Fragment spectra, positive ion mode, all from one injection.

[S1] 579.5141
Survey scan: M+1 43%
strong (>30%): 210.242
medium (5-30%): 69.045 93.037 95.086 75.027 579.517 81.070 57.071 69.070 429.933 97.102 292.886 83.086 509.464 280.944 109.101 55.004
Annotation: Small ions: 109.101 C8H13+, 97.102 C7H13+, 95.086 C7H11+, 81.070 C6H9+, 69.070 C5H9+. No confident formula. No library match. RT = 1122 s CE 30.

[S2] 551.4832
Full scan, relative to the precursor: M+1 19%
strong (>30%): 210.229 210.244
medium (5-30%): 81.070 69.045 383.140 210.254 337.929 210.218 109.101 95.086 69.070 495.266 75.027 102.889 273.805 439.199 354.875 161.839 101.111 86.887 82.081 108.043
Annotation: Small ions: 109.101 C8H13+, 95.086 C7H11+, 81.070 C6H9+, 69.070 C5H9+, 69.045 C3H5N2+. No confident formula. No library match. RT = 1122 s CE 30.

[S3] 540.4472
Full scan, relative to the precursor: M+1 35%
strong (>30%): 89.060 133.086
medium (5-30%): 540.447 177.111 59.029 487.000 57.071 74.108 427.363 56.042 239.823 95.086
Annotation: C28H62NO8+; most likely C28H58O8 as [M+NH4]+. No structure assigned. Likely class: Organooxygen compounds. (p = 0.88). RT = 1122 s CE 30.
Peak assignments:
m/z 57.071 C4H9+
m/z 95.086 C7H11+
m/z 540.447 C28H62NO8+ (precursor)
Possible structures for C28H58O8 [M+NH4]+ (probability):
CCCCCCCCCCCCCCOCCOCCOCCOCCOCCOCCOCCO, p=0.20
CCCCCCCCCCCCC(C)OCCOCCOCCOCCOCCOCCOCCO (in silico), p=0.08
something else, p=0.72

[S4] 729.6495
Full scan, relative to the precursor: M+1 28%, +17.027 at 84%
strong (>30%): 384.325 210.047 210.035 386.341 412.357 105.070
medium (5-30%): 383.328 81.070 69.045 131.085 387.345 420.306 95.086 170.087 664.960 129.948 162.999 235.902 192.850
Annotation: Small ions: 131.085 C10H11+, 105.070 C8H9+, 95.086 C7H11+, 81.070 C6H9+. No confident formula. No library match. RT = 1122 s CE 30.

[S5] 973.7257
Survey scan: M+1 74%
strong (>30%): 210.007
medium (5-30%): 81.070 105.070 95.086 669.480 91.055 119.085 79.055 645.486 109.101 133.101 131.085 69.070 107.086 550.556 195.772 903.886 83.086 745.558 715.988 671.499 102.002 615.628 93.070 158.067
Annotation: Ion formula probably C63H98NaO6+. A better scan would help confirm this. RT = 1122 s CE 30.

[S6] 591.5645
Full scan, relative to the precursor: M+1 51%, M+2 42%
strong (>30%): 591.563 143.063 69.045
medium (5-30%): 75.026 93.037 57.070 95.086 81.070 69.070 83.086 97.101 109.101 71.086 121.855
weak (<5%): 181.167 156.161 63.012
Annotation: Small ions: 109.101 C8H13+, 97.101 C7H13+, 95.086 C7H11+, 83.086 C6H11+, 81.070 C6H9+, 71.086 C5H11+, 69.070 C5H9+, 69.045 C3H5N2+, 57.070 C4H9+. No confident formula. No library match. RT = 1123 s CE 30.

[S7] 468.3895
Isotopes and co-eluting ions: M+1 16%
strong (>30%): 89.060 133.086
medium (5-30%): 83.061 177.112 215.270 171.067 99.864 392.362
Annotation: C24H54NO7+; most likely C24H50O7 as [M+NH4]+. No structure assigned. Likely class: Organooxygen compounds. (p = 0.74). RT = 1123 s CE 30.
Possible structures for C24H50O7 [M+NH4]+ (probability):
Hexaethylene glycol monododecyl ether, CCCCCCCCCCCCOCCOCCOCCOCCOCCOCCO, p=0.31
something else, p=0.69

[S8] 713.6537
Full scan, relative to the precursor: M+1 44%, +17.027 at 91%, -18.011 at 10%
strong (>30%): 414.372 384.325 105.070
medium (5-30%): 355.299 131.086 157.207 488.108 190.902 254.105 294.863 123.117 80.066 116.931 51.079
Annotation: Small ions: 131.086 C10H11+, 123.117 C9H15+, 105.070 C8H9+. No confident formula. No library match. RT = 1123 s CE 30.

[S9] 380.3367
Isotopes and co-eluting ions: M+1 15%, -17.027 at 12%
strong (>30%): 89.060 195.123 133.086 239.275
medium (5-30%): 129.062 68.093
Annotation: Likely 3,6,9,12-Tetraoxatetracosan-1-ol, CCCCCCCCCCCCOCCOCCOCCOCCO or a close isomer (C20H42O5, [M+NH4]+). Likely class: Organooxygen compounds. (p = 0.80). RT = 1123 s CE 30.
Peak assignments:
m/z 195.123 C8H19O5+
Possible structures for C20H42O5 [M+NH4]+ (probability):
3,6,9,12-Tetraoxatetracosan-1-ol, CCCCCCCCCCCCOCCOCCOCCOCCO, p=0.33
2-[2-[2-(2-dodecan-2-yloxyethoxy)ethoxy]ethoxy]ethanol, CCCCCCCCCCC(C)OCCOCCOCCOCCO, p=0.09
2-[2-[2-(2-dodecan-3-yloxyethoxy)ethoxy]ethoxy]ethanol, CCCCCCCCCC(CC)OCCOCCOCCOCCO, p=0.06
something else, p=0.52

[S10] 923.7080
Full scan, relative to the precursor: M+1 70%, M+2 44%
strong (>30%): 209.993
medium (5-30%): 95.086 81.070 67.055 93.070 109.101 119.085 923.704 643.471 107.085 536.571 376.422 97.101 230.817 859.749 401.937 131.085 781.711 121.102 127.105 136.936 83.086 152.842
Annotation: Small ions: 131.085 C10H11+, 121.102 C9H13+, 119.085 C9H11+, 109.101 C8H13+, 107.085 C8H11+, 97.101 C7H13+, 95.086 C7H11+, 93.070 C7H9+, 83.086 C6H11+, 81.070 C6H9+, 67.055 C5H7+. No confident formula. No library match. RT = 1124 s CE 30.

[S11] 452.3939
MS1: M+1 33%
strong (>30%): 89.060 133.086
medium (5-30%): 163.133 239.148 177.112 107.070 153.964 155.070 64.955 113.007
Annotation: [M+NH4]+ of C24H50O6; a weak lead is CCCCCCCCCCCCCCOCCOCCOCCOCCOCCO or something close to it. Likely class: Organooxygen compounds. (p = 0.52). RT = 1124 s CE 30.
Peak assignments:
m/z 107.070 C4H11O3+
m/z 155.070 C8H11O3+
m/z 163.133 C8H19O3+
Possible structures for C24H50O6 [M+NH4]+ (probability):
CCCCCCCCCCCCCCOCCOCCOCCOCCOCCO, p=0.42
something else, p=0.58

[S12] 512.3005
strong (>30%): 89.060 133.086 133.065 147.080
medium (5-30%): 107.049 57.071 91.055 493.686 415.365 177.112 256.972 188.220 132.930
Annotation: Ranked ion formulas (unconfirmed): C30H42NO6+ (score 0.79, explains 67%). Assuming C30H42NO6+: peaks explained: 147.080 C10H11O+, 133.065 C9H9O+, 107.049 C7H7O+, 91.055 C7H7+, 57.071 C4H9+. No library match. The spectrum may be mixed. RT = 1124 s CE 30.

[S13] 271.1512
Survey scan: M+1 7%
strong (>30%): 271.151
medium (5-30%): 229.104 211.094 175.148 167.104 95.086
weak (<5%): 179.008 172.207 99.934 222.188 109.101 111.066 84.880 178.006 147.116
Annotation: Precursor loses C3H6 to 229.104. Small ions: 109.101 C8H13+, 95.086 C7H11+. No confident formula. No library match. RT = 1125 s CE 30.

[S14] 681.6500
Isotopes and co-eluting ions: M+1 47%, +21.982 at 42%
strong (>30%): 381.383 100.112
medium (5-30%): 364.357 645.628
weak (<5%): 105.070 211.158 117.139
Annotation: Composition C42H85N2O4+; not identified further. RT = 1125 s CE 30.

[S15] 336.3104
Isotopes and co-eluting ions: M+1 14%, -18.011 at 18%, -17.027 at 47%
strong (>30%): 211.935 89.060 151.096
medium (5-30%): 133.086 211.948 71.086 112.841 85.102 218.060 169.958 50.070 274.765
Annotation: Ion formula probably C18H42NO4+. Some main peaks are unassigned, so the spectrum may be mixed. RT = 1125 s CE 30.

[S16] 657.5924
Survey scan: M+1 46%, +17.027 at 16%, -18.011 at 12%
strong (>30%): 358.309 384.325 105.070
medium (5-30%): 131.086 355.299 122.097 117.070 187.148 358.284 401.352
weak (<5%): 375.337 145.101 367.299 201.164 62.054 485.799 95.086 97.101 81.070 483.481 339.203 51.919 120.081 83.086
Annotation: Ion formula probably C42H77N2O3+. RT = 1126 s CE 30.

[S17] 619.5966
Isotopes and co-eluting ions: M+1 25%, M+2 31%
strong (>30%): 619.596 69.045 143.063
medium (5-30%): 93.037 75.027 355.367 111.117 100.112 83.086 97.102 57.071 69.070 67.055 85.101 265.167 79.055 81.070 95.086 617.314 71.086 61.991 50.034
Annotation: Small ions: 111.117 C8H15+, 100.112 C6H14N+, 97.102 C7H13+, 95.086 C7H11+, 85.101 C6H13+, 83.086 C6H11+, 81.070 C6H9+, 79.055 C6H7+, 69.070 C5H9+, 69.045 C3H5N2+, 67.055 C5H7+. No confident formula. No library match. RT = 1126 s CE 30.

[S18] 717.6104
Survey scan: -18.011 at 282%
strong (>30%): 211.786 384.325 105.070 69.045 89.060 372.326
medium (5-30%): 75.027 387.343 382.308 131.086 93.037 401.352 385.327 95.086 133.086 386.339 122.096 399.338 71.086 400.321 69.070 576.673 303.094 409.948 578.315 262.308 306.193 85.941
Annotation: Small ions: 133.086 C6H13O3+, 131.086 C10H11+, 122.096 C8H12N+, 105.070 C8H9+, 95.086 C7H11+, 89.060 C4H9O2+, 71.086 C5H11+, 69.070 C5H9+, 69.045 C3H5N2+. No confident formula. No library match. RT = 1126 s CE 30.

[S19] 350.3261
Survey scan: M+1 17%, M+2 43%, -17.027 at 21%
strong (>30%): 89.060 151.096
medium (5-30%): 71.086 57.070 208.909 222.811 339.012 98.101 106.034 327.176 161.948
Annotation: [M+NH4]+ of C19H40O4; a weak lead is 2-[2-(2-tridecoxyethoxy)ethoxy]ethanol, CCCCCCCCCCCCCOCCOCCOCCO or something close to it. Likely class: Organooxygen compounds. A better scan would help confirm this. (p = 0.55). RT = 1126 s CE 30.
Peak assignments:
m/z 57.070 C4H9+
m/z 71.086 C5H11+
m/z 151.096 C6H15O4+
Possible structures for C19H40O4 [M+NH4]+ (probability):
2-[2-(2-tridecoxyethoxy)ethoxy]ethanol, CCCCCCCCCCCCCOCCOCCOCCO, p=0.55
2-[2-[2-(11-methyldodecoxy)ethoxy]ethoxy]ethanol, CC(C)CCCCCCCCCCOCCOCCOCCO, p=0.03
something else, p=0.42

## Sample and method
Acquired on: Thermo Q Exactive HF-X Orbitrap
Run type: pooled QC
Method: reversed phase C30, polarity switching
Sample metadata: chromatography: Reversed phase; Thermo Accucore C30 (150 x 2.1 mm, 2.6 µm); sec fraction: QC Pool; sample source: Plasma VLDL Fraction; material: Blood (plasma)
Data set: Lipidomics characterization from plasma VLDL fractions isolated from human PNPLA3 wild type and human PNPLA3(I148M) knock in mice.
Accession: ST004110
